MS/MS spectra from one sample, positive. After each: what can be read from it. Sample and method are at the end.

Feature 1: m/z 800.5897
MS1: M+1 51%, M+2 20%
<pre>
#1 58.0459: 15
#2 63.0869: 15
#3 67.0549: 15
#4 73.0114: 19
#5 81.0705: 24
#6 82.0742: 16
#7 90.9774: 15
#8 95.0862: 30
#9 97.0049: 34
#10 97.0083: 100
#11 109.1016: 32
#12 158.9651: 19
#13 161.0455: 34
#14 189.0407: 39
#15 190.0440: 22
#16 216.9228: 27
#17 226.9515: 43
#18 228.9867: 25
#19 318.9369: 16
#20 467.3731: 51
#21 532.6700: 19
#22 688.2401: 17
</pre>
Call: Small ions: 109.1016 C8H13+, 95.0862 C7H11+, 81.0705 C6H9+, 67.0549 C5H7+. Eluted at 851 s. CE 27.5.

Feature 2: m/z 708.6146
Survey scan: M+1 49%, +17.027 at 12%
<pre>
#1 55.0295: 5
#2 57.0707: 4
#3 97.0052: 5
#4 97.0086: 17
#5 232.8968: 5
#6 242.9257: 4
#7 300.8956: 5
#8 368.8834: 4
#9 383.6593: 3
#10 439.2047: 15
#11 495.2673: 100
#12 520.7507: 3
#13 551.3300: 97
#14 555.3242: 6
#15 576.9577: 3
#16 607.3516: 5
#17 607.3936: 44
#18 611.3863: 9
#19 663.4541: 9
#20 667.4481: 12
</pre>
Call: Tentative composition C43H82NO6+. The call may need more than this one scan. Much of the strong signal is not assigned to this ion. Eluted at 854 s. CE 27.5.

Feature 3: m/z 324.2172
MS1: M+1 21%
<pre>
#1 55.0550: 9 (C4H7+)
#2 57.0708: 27 (C4H9+)
#3 59.0500: 21 (C3H7O+)
#4 80.9486: 10
#5 83.0863: 11 (C6H11+)
#6 87.0449: 12 (C4H7O2+)
#7 89.0605: 52
#8 97.0061: 20
#9 97.0087: 21
#10 101.0603: 29 (C5H9O2+)
#11 101.0967: 19 (C6H13O+)
#12 114.8673: 9
#13 114.8715: 9
#14 117.0916: 13 (C6H13O2+)
#15 120.0037: 14
#16 145.1226: 31 (C8H17O2+)
#17 149.0237: 100 (C8H5O3+)
#18 191.0707: 21
#19 251.1862: 11
#20 265.0840: 10
</pre>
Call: [M+NH4]+ of C18H26O4; a weak lead is Dipentyl phthalate, CCCCCOC(=O)c1ccccc1C(=O)OCCCCC or something close to it. Eluted at 853 s. CE 27.5.

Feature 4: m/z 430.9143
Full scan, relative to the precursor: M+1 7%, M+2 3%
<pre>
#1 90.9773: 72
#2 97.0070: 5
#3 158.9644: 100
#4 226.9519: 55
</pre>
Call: Reads as salt cluster ion (C6H6O12Na7+). Eluted at 852 s. CE 27.5.

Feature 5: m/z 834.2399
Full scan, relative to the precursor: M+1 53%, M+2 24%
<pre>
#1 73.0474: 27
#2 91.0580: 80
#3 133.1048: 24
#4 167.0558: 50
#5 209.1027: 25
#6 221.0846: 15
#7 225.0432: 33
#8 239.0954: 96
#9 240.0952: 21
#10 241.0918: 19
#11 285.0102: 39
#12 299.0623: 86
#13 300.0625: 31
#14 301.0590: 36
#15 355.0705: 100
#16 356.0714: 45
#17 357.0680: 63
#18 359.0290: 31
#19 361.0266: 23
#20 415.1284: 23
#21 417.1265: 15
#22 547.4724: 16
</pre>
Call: Unknown. Eluted at 848 s. CE 27.5.

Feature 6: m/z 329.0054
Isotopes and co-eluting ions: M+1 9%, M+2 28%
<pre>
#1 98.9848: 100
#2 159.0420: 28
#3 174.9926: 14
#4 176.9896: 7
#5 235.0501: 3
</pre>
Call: Tentative composition C9H19Cl3O4P+. What was isolated is the M+2 isotope of that ion. Eluted at 855 s. CE 27.5.

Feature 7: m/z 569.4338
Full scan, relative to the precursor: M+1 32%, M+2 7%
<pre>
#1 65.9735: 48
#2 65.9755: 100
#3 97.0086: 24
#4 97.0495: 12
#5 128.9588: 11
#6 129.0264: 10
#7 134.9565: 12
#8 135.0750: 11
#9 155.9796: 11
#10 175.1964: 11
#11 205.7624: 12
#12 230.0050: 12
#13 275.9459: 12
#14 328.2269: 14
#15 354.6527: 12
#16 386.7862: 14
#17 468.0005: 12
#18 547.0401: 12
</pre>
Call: The ion is C35H62KO3+. This ion alone may not settle the call. Much of the strong signal is not assigned to this ion. Eluted at 846 s. CE 27.5.

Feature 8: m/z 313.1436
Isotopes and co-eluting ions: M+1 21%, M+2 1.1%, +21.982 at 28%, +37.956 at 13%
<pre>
#1 57.0708: 4
#2 59.0501: 4
#3 91.0549: 100 (C7H7+)
#4 97.0073: 4
#5 149.0237: 29 (C8H5O3+)
#6 159.0209: 13
#7 191.0706: 4
#8 209.0812: 6 (C11H13O4+)
#9 215.0837: 11
#10 219.0786: 3
#11 275.1409: 5
</pre>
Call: Likely Benzyl butyl phthalate, CCCCOC(=O)c1ccccc1C(=O)OCc1ccccc1 or a close isomer (C19H20O4, [M+H]+). Eluted at 850 s. CE 27.5.
Ranked candidates for C19H20O4 [M+H]+: 83% Benzyl butyl phthalate, CCCCOC(=O)c1ccccc1C(=O)OCc1ccccc1 | 17% none of these

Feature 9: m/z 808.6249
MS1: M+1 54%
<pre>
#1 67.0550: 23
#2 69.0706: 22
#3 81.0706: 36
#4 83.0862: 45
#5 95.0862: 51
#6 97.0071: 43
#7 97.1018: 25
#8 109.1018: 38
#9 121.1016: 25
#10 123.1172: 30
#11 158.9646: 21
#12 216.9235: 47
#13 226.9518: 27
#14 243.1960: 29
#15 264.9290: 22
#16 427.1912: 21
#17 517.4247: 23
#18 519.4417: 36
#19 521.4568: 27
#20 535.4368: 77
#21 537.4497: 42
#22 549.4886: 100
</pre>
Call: Small ions: 123.1172 C9H15+, 121.1016 C9H13+, 109.1018 C8H13+, 97.1018 C7H13+, 95.0862 C7H11+, 83.0862 C6H11+, 81.0706 C6H9+, 69.0706 C5H9+, 67.0550 C5H7+. Eluted at 856 s. CE 27.5.

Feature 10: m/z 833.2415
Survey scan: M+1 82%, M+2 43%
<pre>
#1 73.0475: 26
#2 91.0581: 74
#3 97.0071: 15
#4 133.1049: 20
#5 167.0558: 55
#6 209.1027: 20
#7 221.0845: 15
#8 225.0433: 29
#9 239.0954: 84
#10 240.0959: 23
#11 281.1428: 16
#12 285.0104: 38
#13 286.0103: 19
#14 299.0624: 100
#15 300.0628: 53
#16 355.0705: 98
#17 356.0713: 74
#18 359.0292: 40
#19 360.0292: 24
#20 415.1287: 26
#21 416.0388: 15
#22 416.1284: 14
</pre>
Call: Reads as siloxane background ion. Eluted at 848 s. CE 27.5.

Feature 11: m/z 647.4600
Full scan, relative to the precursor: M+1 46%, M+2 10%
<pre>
#1 57.0704: 6 (C4H9+)
#2 71.9397: 6
#3 133.1014: 1
#4 147.1171: 4 (C11H15+)
#5 189.1642: 3 (C14H21+)
#6 239.1197: 1
#7 291.1150: 3 (C16H20O3P+)
#8 295.1826: 3
#9 329.1671: 1
#10 347.1776: 11 (C20H28O3P+)
#11 385.2298: 3
#12 403.2404: 2 (C24H36O3P+)
#13 407.2353: 1
#14 423.2098: 1
#15 441.2927: 17
#16 479.2718: 1 (C30H40O3P+)
#17 501.3501: 1 (C31H50O3P+)
#18 535.3356: 1
#19 591.3971: 5 (C38H56O3P+ loss of C4H8)
#20 647.4604: 100 (C42H64O3P+ (precursor))
</pre>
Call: [M+H]+ of C42H63O3P; best candidate, uncertain: Irgafos 168, CC(C)(C)c1ccc(OP(Oc2ccc(C(C)(C)C)cc2C(C)(C)C)Oc2ccc(C(C)(C)C)cc2C(C)(C)C)c(C(C)(C)C)c1. Class: Benzene and substituted derivatives. Eluted at 855 s. CE 27.5.
Ranked candidates for C42H63O3P [M+H]+: 61% Irgafos 168, CC(C)(C)c1ccc(OP(Oc2ccc(C(C)(C)C)cc2C(C)(C)C)Oc2ccc(C(C)(C)C)cc2C(C)(C)C)c(C(C)(C)C)c1 | 7% tris(3,5-ditert-butylphenyl) phosphite, CC(C)(C)c1cc(OP(Oc2cc(C(C)(C)C)cc(C(C)(C)C)c2)Oc2cc(C(C)(C)C)cc(C(C)(C)C)c2)cc(C(C)(C)C)c1 | 32% none of these

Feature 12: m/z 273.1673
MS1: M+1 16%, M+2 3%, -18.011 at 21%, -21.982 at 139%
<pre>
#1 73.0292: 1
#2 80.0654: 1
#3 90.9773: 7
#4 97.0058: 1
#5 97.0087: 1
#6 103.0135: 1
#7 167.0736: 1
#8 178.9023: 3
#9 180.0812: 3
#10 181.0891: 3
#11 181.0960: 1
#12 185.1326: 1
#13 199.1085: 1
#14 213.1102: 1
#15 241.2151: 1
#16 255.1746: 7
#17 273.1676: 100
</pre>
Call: The ion is C12H26NaO5+. This ion alone may not settle the call. Eluted at 849 s. CE 27.5.

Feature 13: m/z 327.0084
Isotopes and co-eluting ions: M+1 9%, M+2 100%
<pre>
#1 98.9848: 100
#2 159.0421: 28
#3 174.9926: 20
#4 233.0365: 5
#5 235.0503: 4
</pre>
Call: Tentative composition C9H19Cl3O4P+. Eluted at 855 s. CE 27.5.

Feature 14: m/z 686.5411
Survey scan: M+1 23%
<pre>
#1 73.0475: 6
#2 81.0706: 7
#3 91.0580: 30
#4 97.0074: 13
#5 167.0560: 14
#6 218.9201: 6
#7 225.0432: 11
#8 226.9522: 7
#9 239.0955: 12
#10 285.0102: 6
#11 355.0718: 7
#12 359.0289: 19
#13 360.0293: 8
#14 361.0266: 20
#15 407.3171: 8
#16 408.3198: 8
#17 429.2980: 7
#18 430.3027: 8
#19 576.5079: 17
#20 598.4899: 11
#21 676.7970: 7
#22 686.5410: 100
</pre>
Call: The ion is C41H74NaO6+. What was isolated is the M+1 isotope of that ion. Eluted at 852 s. CE 27.5.

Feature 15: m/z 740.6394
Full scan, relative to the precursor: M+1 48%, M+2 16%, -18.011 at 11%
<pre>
#1 51.9305: 4
#2 57.0708: 10 (C4H9+)
#3 67.0551: 15 (C5H7+)
#4 69.0707: 4
#5 71.0863: 13 (C5H11+)
#6 81.0706: 9 (C6H9+)
#7 83.0862: 9 (C6H11+)
#8 85.1018: 12 (C6H13+)
#9 95.0861: 15 (C7H11+)
#10 97.0059: 4
#11 97.1018: 4
#12 102.1283: 9
#13 109.1016: 40 (C8H13+)
#14 123.1172: 6 (C9H15+)
#15 155.1068: 5 (C9H15O2+)
#16 173.1176: 17 (C9H17O3+)
#17 216.9230: 8
#18 226.9517: 3
#19 239.2371: 9 (C16H31O+)
#20 264.9291: 3
#21 467.3740: 100 (C28H51O5+)
#22 551.5042: 34 (C35H67O4+)
</pre>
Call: Tentative composition C44H86NO7+. Eluted at 845 s. CE 27.5.

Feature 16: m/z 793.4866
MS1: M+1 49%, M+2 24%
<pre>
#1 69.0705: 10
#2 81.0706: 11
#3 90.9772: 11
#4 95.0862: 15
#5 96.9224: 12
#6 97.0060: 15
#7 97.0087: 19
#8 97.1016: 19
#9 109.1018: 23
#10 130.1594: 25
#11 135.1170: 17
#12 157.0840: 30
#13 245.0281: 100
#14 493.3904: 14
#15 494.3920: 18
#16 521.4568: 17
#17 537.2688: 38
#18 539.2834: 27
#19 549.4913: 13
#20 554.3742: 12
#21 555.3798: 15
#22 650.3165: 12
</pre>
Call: Small ions: 135.1170 C10H15+, 130.1594 C8H20N+, 109.1018 C8H13+, 97.1016 C7H13+, 95.0862 C7H11+, 81.0706 C6H9+, 69.0705 C5H9+. Eluted at 850 s. CE 27.5.

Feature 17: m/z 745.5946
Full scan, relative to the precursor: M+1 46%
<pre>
#1 57.0708: 4 (C4H9+)
#2 71.0863: 2 (C5H11+)
#3 81.0707: 1 (C6H9+)
#4 83.0863: 2 (C6H11+)
#5 85.1018: 1 (C6H13+)
#6 89.0605: 1
#7 95.0863: 2 (C7H11+)
#8 97.0068: 4
#9 97.1018: 1 (C7H13+)
#10 107.9672: 1
#11 109.1018: 2 (C8H13+)
#12 195.0997: 20 (C9H16NaO3+)
#13 239.2377: 1 (C16H31O+)
#14 339.3921: 1
#15 467.3732: 5
#16 489.3562: 27 (C28H50NaO5+)
#17 503.5032: 1
#18 551.5046: 7
#19 573.4885: 6
#20 623.0868: 1
#21 660.5267: 4
#22 745.5964: 100 (C44H82NaO7+ (precursor))
</pre>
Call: Ion C44H82NaO7+, likely [M+Na]+ of C44H82O7; structure open. Class: Glycerolipids. Eluted at 843 s. CE 27.5.
Ranked candidates for C44H82O7 [M+Na]+: 17% CCCCCCCCCCCCCCCC(=O)OCC(COC(=O)CCCCCCCCCCCCCCC)OC(=O)CC(C)C(C)C(C)C=O | 83% none of these

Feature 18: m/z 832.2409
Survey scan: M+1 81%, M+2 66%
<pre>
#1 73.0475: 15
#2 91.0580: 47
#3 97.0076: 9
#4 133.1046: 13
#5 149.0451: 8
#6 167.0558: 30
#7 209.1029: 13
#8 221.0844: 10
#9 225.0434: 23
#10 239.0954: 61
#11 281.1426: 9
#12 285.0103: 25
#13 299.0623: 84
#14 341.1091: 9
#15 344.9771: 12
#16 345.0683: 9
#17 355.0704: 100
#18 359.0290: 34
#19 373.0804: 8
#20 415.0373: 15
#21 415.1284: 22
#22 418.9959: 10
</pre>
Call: Reads as siloxane background ion. Eluted at 848 s. CE 27.5.

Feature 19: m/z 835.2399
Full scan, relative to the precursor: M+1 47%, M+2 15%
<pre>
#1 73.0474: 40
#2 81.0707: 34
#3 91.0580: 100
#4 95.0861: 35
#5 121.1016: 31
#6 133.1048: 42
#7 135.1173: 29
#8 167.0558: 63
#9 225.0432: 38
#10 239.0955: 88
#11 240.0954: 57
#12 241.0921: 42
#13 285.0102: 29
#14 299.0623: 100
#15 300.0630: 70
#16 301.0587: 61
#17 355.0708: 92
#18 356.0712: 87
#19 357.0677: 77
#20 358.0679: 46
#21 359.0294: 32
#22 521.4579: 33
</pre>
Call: Small ions: 135.1173 C10H15+, 121.1016 C9H13+, 95.0861 C7H11+, 81.0707 C6H9+. Eluted at 851 s. CE 27.5.

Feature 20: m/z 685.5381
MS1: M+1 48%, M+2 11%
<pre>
#1 71.0499: 5 (C4H7O+)
#2 81.0705: 5 (C6H9+)
#3 91.0580: 10
#4 95.0862: 5 (C7H11+)
#5 97.1017: 5 (C7H13+)
#6 133.1045: 4
#7 167.0558: 4 (C5H11O6+)
#8 225.0433: 5
#9 239.0956: 7
#10 355.0708: 6
#11 356.0706: 5
#12 359.0291: 13
#13 360.0288: 14
#14 383.3161: 9
#15 405.2989: 6 (C23H42NaO4+)
#16 407.3158: 12
#17 409.3317: 7
#18 429.2987: 11 (C25H42NaO4+)
#19 431.3148: 6 (C25H44NaO4+)
#20 575.5052: 11
#21 597.4874: 13 (C37H66NaO4+ loss of C4H8O2)
#22 685.5377: 100 (C41H74NaO6+ (precursor))
</pre>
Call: The ion is C41H74NaO6+. Eluted at 851 s. CE 27.5.

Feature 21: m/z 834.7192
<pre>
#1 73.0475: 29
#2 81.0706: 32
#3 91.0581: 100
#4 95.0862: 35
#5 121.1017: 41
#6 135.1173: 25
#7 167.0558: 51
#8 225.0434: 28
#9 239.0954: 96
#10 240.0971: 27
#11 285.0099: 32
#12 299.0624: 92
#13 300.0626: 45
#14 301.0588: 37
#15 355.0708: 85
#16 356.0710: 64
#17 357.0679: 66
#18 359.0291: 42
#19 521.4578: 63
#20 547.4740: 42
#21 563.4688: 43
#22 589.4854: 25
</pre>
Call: Tentative composition C51H96NO7+. This scan alone may not settle the call. The spectrum may be mixed. Eluted at 854 s. CE 27.5.

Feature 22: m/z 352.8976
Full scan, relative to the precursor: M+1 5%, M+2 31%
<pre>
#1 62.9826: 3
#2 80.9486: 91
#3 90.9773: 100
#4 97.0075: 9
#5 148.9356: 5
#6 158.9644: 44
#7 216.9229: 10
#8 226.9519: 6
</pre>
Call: Reads as inorganic or metal-containing ion. Eluted at 849 s. CE 27.5.

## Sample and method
Organism: Homo sapiens
Acquired on: Thermo Q Exactive Orbitrap
Material: Adipocyte spheroids
Strain: TERT-hWA
Method: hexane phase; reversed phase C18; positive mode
Treatment: adipogenic differentiation cocktail
Time: day 12
Extract: hexane phase
Project: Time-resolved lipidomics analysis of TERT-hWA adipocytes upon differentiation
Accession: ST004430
